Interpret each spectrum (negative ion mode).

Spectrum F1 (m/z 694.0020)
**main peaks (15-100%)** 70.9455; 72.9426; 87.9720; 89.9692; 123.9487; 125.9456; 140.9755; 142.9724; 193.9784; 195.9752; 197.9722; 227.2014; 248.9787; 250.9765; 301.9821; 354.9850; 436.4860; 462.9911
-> Likely inorganic or metal-containing ion. The spectrum may be mixed. Retention 2.2 min. Energy setting: 35.

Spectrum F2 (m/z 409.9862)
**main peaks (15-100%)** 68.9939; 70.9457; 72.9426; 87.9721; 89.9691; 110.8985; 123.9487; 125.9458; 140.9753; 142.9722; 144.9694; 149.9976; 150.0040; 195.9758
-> Likely inorganic or metal-containing ion. Retention 2.2 min. Energy setting: 35.

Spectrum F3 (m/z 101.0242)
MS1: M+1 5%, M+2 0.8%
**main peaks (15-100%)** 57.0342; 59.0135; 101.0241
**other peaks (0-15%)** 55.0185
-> Tentative composition C4H5O3-. Retention 2.2 min. Energy setting: 35.
Annotated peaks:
m/z 55.0185 C3H3O- (loss of CH2O2)
m/z 57.0342 C3H5O- (loss of CO2)
m/z 59.0135 C2H3O2- (loss of C2H2O)
m/z 101.0241 precursor

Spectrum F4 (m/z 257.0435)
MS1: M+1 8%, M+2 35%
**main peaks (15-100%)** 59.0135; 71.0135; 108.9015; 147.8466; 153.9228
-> Likely inorganic or metal-containing ion. This scan alone may not settle the call. Retention 2.2 min. Energy setting: 35.

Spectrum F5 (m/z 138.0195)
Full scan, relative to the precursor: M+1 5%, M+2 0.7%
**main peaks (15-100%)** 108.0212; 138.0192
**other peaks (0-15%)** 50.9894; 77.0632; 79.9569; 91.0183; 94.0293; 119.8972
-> Likely formula C6H5NO3 ([M-H]-, ion C6H4NO3-). Retention 2.2 min. Energy setting: 35.

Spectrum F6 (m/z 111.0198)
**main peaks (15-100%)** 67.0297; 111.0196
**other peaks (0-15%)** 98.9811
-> Likely formula C4H4N2O2 ([M-H]-, ion C4H3N2O2-). This scan alone may not settle the call. The spectrum may be mixed. Retention 2.2 min. Energy setting: 35.
Ranked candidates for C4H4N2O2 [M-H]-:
0.23 Uracil, O=c1cc[nH]c(=O)[nH]1
0.06 Cellocidin, NC(=O)C#CC(N)=O
0.71 none of these
Annotated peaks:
m/z 67.0297 C3H3N2- (loss of CO2)
m/z 111.0196 precursor

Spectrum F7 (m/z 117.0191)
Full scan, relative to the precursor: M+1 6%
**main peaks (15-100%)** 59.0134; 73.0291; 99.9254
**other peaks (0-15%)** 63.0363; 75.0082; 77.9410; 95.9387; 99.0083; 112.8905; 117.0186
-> [M-H]- of C4H6O4; best candidate, uncertain: Succinic acid, O=C(O)CCC(=O)O. Retention 2.2 min. Energy setting: 35.
Ranked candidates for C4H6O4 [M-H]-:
0.63 Succinic acid, O=C(O)CCC(=O)O
0.37 none of these
Annotated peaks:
m/z 59.0134 C2H3O2- (loss of C2H2O2)
m/z 73.0291 C3H5O2- (loss of CO2)
m/z 75.0082 C2H3O3- (loss of C2H2O)
m/z 99.0083 C4H3O3- (loss of H2O)
m/z 117.0186 precursor

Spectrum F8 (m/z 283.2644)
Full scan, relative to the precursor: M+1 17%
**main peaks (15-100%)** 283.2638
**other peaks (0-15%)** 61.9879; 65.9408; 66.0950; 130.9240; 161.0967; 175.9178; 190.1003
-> Tentative composition C18H35O2-. Retention 2.2 min. Energy setting: 35.

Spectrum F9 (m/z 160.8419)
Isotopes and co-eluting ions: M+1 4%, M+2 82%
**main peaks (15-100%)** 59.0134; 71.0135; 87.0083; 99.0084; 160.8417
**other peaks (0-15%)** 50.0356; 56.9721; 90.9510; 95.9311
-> No confident formula. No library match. Retention 2.2 min. Energy setting: 35.

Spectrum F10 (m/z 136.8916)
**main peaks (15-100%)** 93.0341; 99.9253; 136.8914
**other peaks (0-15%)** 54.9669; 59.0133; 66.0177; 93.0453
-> Likely inorganic or metal-containing ion. This scan alone may not settle the call. Retention 2.2 min. Energy setting: 35.

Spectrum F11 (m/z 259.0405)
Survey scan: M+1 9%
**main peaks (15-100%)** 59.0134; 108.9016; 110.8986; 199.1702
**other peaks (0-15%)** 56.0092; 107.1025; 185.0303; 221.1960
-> Likely inorganic or metal-containing ion. Retention 2.2 min. Energy setting: 35.

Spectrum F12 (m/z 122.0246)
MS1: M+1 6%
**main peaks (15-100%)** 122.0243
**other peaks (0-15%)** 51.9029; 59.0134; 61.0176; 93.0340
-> Composition C6H4NO2-; not identified further. This scan alone may not settle the call. Retention 2.2 min. Energy setting: 35.

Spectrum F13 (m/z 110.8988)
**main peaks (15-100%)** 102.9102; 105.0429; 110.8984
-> Likely inorganic or metal-containing ion. This scan alone may not settle the call. Retention 2.2 min. Energy setting: 35.

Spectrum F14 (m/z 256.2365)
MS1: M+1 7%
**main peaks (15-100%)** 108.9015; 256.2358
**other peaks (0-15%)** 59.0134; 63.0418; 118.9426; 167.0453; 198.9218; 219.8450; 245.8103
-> Composition C16H31O2-; not identified further. The selected precursor is its M+1 isotope peak. Retention 2.2 min. Energy setting: 35.

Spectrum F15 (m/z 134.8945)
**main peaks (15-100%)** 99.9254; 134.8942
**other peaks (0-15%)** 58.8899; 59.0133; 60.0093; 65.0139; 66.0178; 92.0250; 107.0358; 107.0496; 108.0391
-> No confident formula. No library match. Retention 2.3 min. Energy setting: 35.

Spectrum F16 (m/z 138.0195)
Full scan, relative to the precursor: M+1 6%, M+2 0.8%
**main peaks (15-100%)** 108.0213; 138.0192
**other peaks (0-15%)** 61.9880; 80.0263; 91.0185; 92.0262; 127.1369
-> Composition C6H4NO3-; not identified further. Retention 2.3 min. Energy setting: 35.

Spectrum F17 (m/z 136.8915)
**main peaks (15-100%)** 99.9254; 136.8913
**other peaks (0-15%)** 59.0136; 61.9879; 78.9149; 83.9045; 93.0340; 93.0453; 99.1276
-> Likely inorganic or metal-containing ion. This scan alone may not settle the call. Retention 2.3 min. Energy setting: 35.

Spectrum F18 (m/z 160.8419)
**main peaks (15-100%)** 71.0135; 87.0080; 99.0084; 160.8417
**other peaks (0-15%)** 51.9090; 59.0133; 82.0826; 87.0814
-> No confident formula. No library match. Retention 2.3 min. Energy setting: 35.

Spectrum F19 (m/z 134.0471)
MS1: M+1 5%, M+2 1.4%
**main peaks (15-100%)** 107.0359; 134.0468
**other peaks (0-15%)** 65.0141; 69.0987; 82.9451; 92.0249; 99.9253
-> Likely Adenine, Nc1nc[nH]c2ncnc1-2 (C5H5N5, [M-H]-). Retention 2.3 min. Energy setting: 35.
Ranked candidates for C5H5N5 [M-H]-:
0.75 Adenine, Nc1nc[nH]c2ncnc1-2
0.25 none of these
Annotated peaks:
m/z 65.0141 C3HN2- (loss of C2H3N3)
m/z 92.0249 C4H2N3- (loss of CH2N2)
m/z 107.0359 C4H3N4- (loss of HCN)
m/z 134.0468 precursor

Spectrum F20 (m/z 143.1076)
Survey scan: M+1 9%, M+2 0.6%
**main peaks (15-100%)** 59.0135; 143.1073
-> Likely formula C8H16O2 ([M-H]-, ion C8H15O2-). Retention 2.3 min. Energy setting: 35.
Ranked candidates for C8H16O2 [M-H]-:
0.25 Hexyl acetate, CCCCCCOC(C)=O
0.75 none of these
Annotated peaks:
m/z 59.0135 C2H3O2- (loss of C6H12)
m/z 143.1073 precursor

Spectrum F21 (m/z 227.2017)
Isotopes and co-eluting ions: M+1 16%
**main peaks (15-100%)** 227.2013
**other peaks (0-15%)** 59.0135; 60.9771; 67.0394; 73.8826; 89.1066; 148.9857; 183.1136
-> Likely formula C14H28O2 ([M-H]-, ion C14H27O2-). Retention 2.3 min. Energy setting: 35.

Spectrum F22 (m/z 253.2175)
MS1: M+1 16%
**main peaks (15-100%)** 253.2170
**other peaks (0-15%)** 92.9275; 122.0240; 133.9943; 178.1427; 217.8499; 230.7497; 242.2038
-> Tentative composition C16H29O2-. Retention 2.3 min. Energy setting: 35.

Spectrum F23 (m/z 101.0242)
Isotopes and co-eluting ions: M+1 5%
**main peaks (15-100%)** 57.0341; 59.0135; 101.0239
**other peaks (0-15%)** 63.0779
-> Tentative composition C4H5O3-. Retention 2.3 min. Energy setting: 35.
Annotated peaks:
m/z 57.0341 C3H5O- (loss of CO2)
m/z 59.0135 C2H3O2- (loss of C2H2O)
m/z 101.0239 precursor

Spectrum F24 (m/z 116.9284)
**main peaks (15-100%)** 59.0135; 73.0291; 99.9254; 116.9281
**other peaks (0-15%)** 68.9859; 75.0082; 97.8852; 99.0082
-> No confident formula. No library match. Retention 2.3 min. Energy setting: 35.

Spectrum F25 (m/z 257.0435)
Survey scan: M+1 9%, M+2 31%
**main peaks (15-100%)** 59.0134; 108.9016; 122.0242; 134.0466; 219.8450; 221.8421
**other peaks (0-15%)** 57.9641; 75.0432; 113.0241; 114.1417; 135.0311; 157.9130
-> Likely inorganic or metal-containing ion. Retention 2.4 min. Energy setting: 35.

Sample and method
Source: Vibrio cholerae
Acquired on: Thermo Fusion Orbitrap
Sample: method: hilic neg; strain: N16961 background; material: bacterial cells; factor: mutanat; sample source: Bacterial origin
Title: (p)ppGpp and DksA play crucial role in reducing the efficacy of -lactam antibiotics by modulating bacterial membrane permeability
